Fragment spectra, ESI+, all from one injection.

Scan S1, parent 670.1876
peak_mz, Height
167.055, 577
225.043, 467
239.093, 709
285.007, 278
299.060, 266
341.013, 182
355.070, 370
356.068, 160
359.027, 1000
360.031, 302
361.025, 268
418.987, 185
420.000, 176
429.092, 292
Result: Reads as siloxane background ion. Observed at 10.5 min.

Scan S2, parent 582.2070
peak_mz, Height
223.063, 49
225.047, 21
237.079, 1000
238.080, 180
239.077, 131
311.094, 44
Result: Candidate ion formulas, none certain: C25H38NNaO11P+ 0.14. Observed at 9.2 min.

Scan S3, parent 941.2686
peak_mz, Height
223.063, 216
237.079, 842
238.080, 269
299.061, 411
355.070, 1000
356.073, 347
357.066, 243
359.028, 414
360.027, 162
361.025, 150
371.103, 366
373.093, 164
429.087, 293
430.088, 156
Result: Reads as siloxane background ion. Observed at 10.9 min.

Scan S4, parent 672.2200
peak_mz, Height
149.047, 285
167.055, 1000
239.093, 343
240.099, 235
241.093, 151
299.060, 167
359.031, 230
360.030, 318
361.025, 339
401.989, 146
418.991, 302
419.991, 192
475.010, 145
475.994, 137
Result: No annotation. Observed at 8.6 min.

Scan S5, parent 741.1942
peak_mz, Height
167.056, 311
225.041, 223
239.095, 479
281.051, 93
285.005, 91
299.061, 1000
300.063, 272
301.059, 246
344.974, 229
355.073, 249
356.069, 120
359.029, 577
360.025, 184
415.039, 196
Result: Reads as siloxane background ion. Observed at 9.8 min.

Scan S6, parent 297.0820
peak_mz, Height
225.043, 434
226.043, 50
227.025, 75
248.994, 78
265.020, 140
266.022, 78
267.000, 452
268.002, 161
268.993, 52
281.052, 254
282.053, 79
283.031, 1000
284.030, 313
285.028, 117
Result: Reads as siloxane background ion. This scan alone may not settle the call. Observed at 5.7 min.

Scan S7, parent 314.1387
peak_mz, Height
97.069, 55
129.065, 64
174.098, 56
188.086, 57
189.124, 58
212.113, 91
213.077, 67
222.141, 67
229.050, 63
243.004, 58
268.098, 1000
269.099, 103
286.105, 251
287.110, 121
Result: The ion is C18H20NO4+. This scan alone may not settle the call. Observed at 5.2 min.

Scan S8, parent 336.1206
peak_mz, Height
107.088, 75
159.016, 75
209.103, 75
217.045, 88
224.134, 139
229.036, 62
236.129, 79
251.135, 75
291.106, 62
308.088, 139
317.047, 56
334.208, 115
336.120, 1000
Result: The ion is C18H19NNaO4+. This ion alone may not settle the call. Observed at 5.2 min.

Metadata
Mass spectrometer: maXis
Sample: method: C18 reversed phase LC, maXis Q-TOF, ESI positive; run type: blank
Data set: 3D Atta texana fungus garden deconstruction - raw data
